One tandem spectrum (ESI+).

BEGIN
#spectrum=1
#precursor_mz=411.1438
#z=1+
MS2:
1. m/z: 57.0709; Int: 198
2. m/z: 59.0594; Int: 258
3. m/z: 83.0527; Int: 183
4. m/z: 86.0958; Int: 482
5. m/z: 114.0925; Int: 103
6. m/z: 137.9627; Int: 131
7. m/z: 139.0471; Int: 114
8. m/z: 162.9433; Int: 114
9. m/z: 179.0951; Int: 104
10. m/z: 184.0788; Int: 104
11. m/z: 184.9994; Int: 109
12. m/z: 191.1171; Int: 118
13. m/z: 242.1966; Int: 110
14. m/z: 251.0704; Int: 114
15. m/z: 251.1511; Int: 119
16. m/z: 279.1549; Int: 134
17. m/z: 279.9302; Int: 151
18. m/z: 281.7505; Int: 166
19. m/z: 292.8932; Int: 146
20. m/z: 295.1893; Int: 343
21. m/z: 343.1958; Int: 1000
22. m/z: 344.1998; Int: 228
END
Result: Fragments with one fitting formula: 86.0958 C5H12N+, 59.0594 C2H7N2+. Possible markers: 86.0958 (leucine or isoleucine immonium). Observed at 7.3 min.

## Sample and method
Organism: Homo sapiens
MS platform: 6520 Quadrupole Time-of-Flight LC/MS
Study design: In vitro metabolism of curcumin by human liver microsomes, analysed by LC-MS to detect curcumin metabolites.
Preparation in this study: Curcumin incubated with human liver microsomes in vitro; analysed by LC-QTOF MS on an Agilent 6520.
Setting: in vitro incubation
Material: human liver microsomes
Treatment: curcumin
Study: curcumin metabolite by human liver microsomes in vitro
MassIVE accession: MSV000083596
